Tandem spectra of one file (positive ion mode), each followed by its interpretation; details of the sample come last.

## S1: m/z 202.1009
76.0218 (4)
146.0382 (23) C4H8N3OS+ (C4H8 lost)
156.1019 (3)
170.0811 (4)
174.0695 (100) C6H12N3OS+ (C2H4 lost)
202.1011 (92) C8H16N3OS+ precursor
Annotation: C8H16N3OS+; most likely C8H15N3OS as [M+H]+. No structure assigned. Observed at 173 s.
Chance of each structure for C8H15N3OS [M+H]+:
CCN=c1sn(CC)c(=O)n1CC (in silico) 0.07
CCn1c(=O)n(CC)n(CC)c1=S (in silico) 0.04
something else 0.89

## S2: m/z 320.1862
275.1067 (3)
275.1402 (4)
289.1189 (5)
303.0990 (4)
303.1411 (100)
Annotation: Ion formula probably C18H26NO4+. A better scan would help confirm this. Some main peaks are unassigned, so the spectrum may be mixed. Observed at 163 s.

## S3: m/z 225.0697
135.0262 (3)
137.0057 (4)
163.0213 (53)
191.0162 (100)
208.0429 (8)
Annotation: Ion formula probably C10H13N2O2S+. Some main peaks are unassigned, so the spectrum may be mixed. Observed at 163 s.

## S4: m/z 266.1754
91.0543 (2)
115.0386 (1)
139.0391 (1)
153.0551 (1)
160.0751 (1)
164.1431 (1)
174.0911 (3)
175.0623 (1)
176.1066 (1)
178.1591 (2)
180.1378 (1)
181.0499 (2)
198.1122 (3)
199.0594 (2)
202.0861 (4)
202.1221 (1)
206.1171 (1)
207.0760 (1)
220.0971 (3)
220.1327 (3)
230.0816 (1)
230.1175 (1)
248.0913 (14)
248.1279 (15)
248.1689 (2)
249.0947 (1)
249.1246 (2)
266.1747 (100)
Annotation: C15H24NO3+; most likely C15H23NO3 as [M+H]+. No structure assigned. Observed at 157 s.

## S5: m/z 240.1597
79.0544 (3) C6H7+ (C7H15NO3 lost)
89.0599 (4)
94.0652 (4) C6H8N+ (C7H14O3 lost)
96.0809 (12) C6H10N+ (C7H12O3 lost)
98.0602 (4) C5H8NO+ (C8H14O2 lost)
105.0700 (3) C8H9+ (C5H13NO3 lost)
119.0856 (3) C9H11+ (C4H11NO3 lost)
126.0915 (8) C7H12NO+ (C6H10O2 lost)
145.1012 (7) C11H13+ (C2H9NO3 lost)
152.1073 (4) C9H14NO+ (C4H8O2 lost)
159.1172 (6) C12H15+ (CH7NO3 lost)
162.0910 (3) C10H12NO+ (C3H10O2 lost)
166.0863 (5) C9H12NO2+ (C4H10O lost)
169.1013 (3) C13H13+ (H9NO3 lost)
176.1068 (6) C11H14NO+ (C2H8O2 lost)
176.1431 (6) C12H18N+ (CH2O2 + H2O lost)
180.1012 (5) C10H14NO2+ (C3H8O lost)
180.1376 (3) C11H18NO+ (C2H4O2 lost)
186.1277 (3) C13H16N+ (3 H2O lost)
187.1118 (5) C13H15O+ (2 H2O + NH3 lost)
194.1163 (5)
204.1026 (9)
204.1385 (57) C13H18NO+ (2 H2O lost)
222.0778 (6)
222.1134 (20)
222.1489 (61) C13H20NO2+ (H2O lost)
222.1845 (4)
240.1589 (100) C13H22NO3+ precursor
Annotation: C13H22NO3+; most likely C13H21NO3 as [M+H]+. No structure assigned. Observed at 155 s.

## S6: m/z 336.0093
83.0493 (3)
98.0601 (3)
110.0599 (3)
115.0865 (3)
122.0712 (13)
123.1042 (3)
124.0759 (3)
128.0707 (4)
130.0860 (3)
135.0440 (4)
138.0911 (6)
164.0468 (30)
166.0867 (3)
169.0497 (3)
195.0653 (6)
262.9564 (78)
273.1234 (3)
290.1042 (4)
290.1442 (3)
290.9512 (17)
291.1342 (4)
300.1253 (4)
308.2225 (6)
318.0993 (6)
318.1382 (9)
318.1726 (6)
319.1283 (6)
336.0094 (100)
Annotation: Precursor loses C2H7N to 290.9512. Fragments with one fitting formula: 122.0712 C6H8N3+. Ranked ion formulas (unconfirmed): C8H12NNaO10P+ (50% of fragment height). Observed at 173 s.

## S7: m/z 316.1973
87.0442 (100) C4H7O2+
89.0598 (4) C4H9O2+
131.0704 (7) C6H11O3+ (C6H19NO5 lost)
157.0863 (3)
175.0966 (23)
263.1492 (6) C12H23O6+ (2 H2O + NH3 lost)
281.1027 (3)
Annotation: Ion formula probably C12H30NO8+. Observed at 164 s.

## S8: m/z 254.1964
87.0441 (11) C4H7O2+ (C7H21NO3 lost)
89.0597 (43) C4H9O2+ (C7H19NO3 lost)
103.0388 (8) C4H7O3+ (C7H21NO2 lost)
103.0753 (47) C5H11O2+ (C6H17NO3 lost)
127.0387 (7)
133.0858 (24) C6H13O3+ (C5H15NO2 lost)
147.1014 (10)
151.0964 (58) C6H15O4+ (C5H13NO lost)
154.0500 (6)
162.0913 (6)
178.0498 (9)
180.1017 (6)
194.0817 (8)
194.1172 (7)
194.1538 (9)
208.0969 (10)
208.1333 (5)
209.1386 (100) C9H21O5+ (C2H7N lost)
210.0759 (6)
218.0817 (6)
218.1181 (5)
222.0402 (7)
222.0762 (6)
236.0907 (23)
236.1270 (18)
236.1637 (21)
236.1996 (10)
237.1234 (20)
Annotation: C11H28NO5+; most likely C11H24O5 as [M+NH4]+. No structure assigned. Observed at 171 s.

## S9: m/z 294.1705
85.0287 (1) C4H5O2+
95.0493 (1) C6H7O+ (C10H17NO3 lost)
96.0808 (2) C6H10N+ (C10H14O4 lost)
102.0550 (3) C4H8NO2+ (C12H16O2 lost)
105.0701 (1) C8H9+ (C8H15NO4 lost)
120.0809 (4) C8H10N+ (C8H14O4 lost)
125.0600 (1) C7H9O2+ (C9H15NO2 lost)
138.0551 (1) C7H8NO2+ (C9H16O2 lost)
160.0974 (1) C7H14NO3+ (C9H10O lost)
164.1074 (1) C10H14NO+ (C6H10O3 lost)
177.0761 (2)
178.0861 (1) C10H12NO2+ (C6H12O2 lost)
181.0977 (1)
230.0810 (1)
230.1185 (1) C14H16NO2+ (C2H8O2 lost)
232.1339 (1) C14H18NO2+ (C2H6O2 lost)
234.1489 (2) C14H20NO2+ (C2H4O2 lost)
248.0930 (1)
248.1301 (1)
248.1638 (2) C15H22NO2+ (CH2O2 lost)
249.1244 (1)
250.1811 (1) C15H24NO2+ (CO2 lost)
266.1395 (1) C14H20NO4+ (C2H4 lost)
276.0879 (2)
276.1245 (5)
276.1605 (4) C16H22NO3+ (H2O lost)
277.1197 (2)
294.1707 (100) C16H24NO4+ precursor
Annotation: Composition C16H24NO4+; not identified further. Observed at 161 s.

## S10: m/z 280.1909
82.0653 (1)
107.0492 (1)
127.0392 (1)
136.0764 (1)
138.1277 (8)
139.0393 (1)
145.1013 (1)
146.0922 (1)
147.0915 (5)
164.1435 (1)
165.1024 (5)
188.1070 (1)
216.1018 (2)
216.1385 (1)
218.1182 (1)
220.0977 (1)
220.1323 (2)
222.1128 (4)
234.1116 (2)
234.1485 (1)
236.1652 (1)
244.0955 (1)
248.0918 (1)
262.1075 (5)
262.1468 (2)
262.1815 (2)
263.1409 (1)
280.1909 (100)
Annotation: Ion formula probably C16H26NO3+. Observed at 172 s.

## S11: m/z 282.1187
127.0390 (44) C6H7O3+ (C4H13NO5 lost)
137.0234 (6) C7H5O3+ (C3H15NO5 lost)
169.0497 (24) C8H9O4+ (C2H11NO4 lost)
197.0445 (100) C9H9O5+ (CH11NO3 lost)
208.1328 (4)
233.0660 (4)
264.0854 (4)
264.1198 (4)
Annotation: C10H20NO8+; most likely C10H16O8 as [M+NH4]+. No structure assigned. Observed at 161 s.

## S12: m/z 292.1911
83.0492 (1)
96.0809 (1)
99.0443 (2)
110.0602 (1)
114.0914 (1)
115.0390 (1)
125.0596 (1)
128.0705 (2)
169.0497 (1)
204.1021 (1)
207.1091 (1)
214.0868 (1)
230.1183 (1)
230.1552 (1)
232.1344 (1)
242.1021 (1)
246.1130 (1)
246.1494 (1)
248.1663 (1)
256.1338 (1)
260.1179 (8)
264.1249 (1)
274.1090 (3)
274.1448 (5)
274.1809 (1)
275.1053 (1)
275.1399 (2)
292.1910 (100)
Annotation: Precursor loses H2O to 274.1809, C2H6O to 246.1494. Fragments with one fitting formula: 128.0705 C6H10NO2+, 125.0596 C7H9O2+, 115.0390 C5H7O3+, 114.0914 C6H12NO+, 110.0602 C6H8NO+, 99.0443 C5H7O2+, 96.0809 C6H10N+, 83.0492 C5H7O+. Observed at 164 s.

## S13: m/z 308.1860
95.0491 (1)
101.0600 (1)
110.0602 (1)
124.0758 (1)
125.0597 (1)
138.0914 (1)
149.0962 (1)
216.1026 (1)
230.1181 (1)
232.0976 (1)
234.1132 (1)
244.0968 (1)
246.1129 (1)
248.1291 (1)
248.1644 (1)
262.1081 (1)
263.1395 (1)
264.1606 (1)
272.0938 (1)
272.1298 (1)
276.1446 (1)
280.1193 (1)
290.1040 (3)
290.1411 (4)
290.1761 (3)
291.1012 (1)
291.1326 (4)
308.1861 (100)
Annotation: Ion formula probably C17H26NO4+. A better scan would help confirm this. Observed at 167 s.

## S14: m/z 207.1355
94.0653 (3) C6H8N+ (C3H7N5 lost)
123.0917 (1)
147.1177 (1)
148.1124 (2)
151.0978 (4) C7H11N4+ (C2H4N2 lost)
161.0960 (1)
162.0916 (1)
163.0854 (1)
164.0933 (6) C7H10N5+ (C2H5N lost)
175.0860 (1)
189.1098 (4)
192.1118 (27) C8H12N6+•
194.0814 (1)
207.1355 (100) C9H15N6+ precursor
Annotation: Ion formula probably C9H15N6+. Observed at 165 s.

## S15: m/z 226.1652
87.0441 (3)
89.0598 (50) C4H9O2+ (C5H15NO3 lost)
103.0753 (100) C5H11O2+ (piece *CCOCCOC)
121.0859 (4)
133.0859 (30) C6H13O3+ (C3H11NO2 lost)
144.1019 (10)
147.1015 (13) C7H15O3+ (piece *CCOCCOCCOC)
165.1123 (4) C7H17O4+ (C2H7NO lost)
177.1121 (4)
208.0604 (5)
209.1383 (56) C9H21O5+ (NH3 lost)
Annotation: Likely COCCOCCOCCOCCO (C9H20O5, [M+NH4]+). Class: Organooxygen compounds. Observed at 170 s.
Chance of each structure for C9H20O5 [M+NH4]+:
COCCOCCOCCOCCO 0.81
something else 0.19

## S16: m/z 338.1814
83.0494 (6) C5H7O+
85.0285 (14) C4H5O2+
87.0442 (36) C4H7O2+
98.0601 (15) C5H8NO+
111.0442 (5) C6H7O2+
113.0601 (7) C6H9O2+
126.0549 (9) C6H8NO2+
127.0391 (8) C6H7O3+
130.0863 (100) C6H12NO2+
131.0705 (6) C6H11O3+
138.0553 (10) C7H8NO2+
139.0389 (6) C7H7O3+ (C7H21NO5 lost)
164.0708 (7) C9H10NO2+ (C5H18O6 lost)
167.0343 (5) C8H7O4+ (C6H21NO4 lost)
204.0865 (6) C8H14NO5+ (C6H14O3 lost)
260.0929 (5)
264.9625 (6)
274.1296 (13)
292.1147 (8)
293.1133 (6)
293.1506 (6)
302.1046 (7)
306.1548 (71) C13H24NO7+ (CH4O lost)
320.1150 (24)
320.1517 (9)
320.1886 (20)
321.1079 (7)
321.1447 (10)
Annotation: C14H28NO8+; most likely C14H27NO8 as [M+H]+. No structure assigned. A better scan would help confirm this. Observed at 167 s.

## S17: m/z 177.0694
106.0321 (29) C3H8NOS+ (C3H5NO lost)
149.0233 (18)
160.0427 (100) C6H10NO2S+ (NH3 lost)
177.0677 (7) C6H13N2O2S+ precursor
Annotation: C6H13N2O2S+; most likely C6H12N2O2S as [M+H]+. No structure assigned. Class: Carboxylic acids and derivatives. Observed at 169 s.

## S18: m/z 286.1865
84.0810 (3)
87.0442 (100) C4H7O2+ (C7H21NO5 lost)
101.0597 (8) C5H9O2+ (C6H19NO5 lost)
116.0707 (3)
131.0704 (18) C6H11O3+ (C5H17NO4 lost)
219.1231 (21) C10H19O5+ (CH9NO2 lost)
223.0969 (4)
237.1333 (7) C10H21O6+ (CH7NO lost)
251.0918 (3)
268.0831 (4)
268.1161 (7)
268.1573 (4)
268.1895 (4)
269.1081 (4)
Annotation: Ion formula probably C11H28NO7+. Observed at 166 s.
Chance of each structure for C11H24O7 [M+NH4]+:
COC(O)COCCOCCOCCOCCO 0.14
something else 0.86

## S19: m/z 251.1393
94.0652 (2) C6H8N+ (C7H11NO3 lost)
99.0439 (2) C5H7O2+ (C8H12N2O lost)
117.0911 (2) C6H13O2+ (C7H6N2O lost)
122.0600 (12) C7H8NO+ (C6H11NO2 lost)
138.0551 (2) C7H8NO2+ (C6H11NO lost)
138.0913 (2)
139.0865 (4) C7H11N2O+ (C6H8O2 lost)
140.0706 (41) C7H10NO2+ (C6H9NO lost)
163.1229 (2)
176.1072 (3) C11H14NO+ (C2H5NO2 lost)
178.1222 (1)
188.1067 (2)
189.0903 (1)
191.1207 (2)
192.1019 (2) C11H14NO2+ (C2H5NO lost)
192.1497 (6)
205.0979 (2) C11H13N2O2+ (C2H6O lost)
205.1355 (5)
206.1174 (3) C12H16NO2+ (CH3NO lost)
207.1128 (1)
208.1332 (2) C12H18NO2+ (HNCO lost)
215.0833 (5)
215.1204 (2)
219.1137 (7) C12H15N2O2+ (CH4O lost)
233.0934 (17)
233.1285 (29) C13H17N2O2+ (H2O lost)
234.1127 (13) C13H16NO3+ (NH3 lost)
251.1393 (100) C13H19N2O3+ precursor
Annotation: C13H19N2O3+; most likely C13H18N2O3 as [M+H]+. No structure assigned. Observed at 170 s.
Chance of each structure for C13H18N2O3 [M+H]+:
Cladosin C (major tautomer), CC(C)=C1NC(=O)C(C(=N)C=CCC(C)O)=C1O 0.14
something else 0.86

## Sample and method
Source given for the study: environmental samples
MS platform: Q Exactive
Preparation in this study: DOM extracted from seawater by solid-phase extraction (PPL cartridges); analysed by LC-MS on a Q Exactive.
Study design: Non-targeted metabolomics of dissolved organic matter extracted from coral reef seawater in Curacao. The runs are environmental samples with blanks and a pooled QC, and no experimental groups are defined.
This injection: method: Q Exactive LC-MS; extract: solid-phase extraction (PPL); setting: coral reef; material: coral reef seawater dissolved organic matter
Study: DOM - Curacao Coral Reef
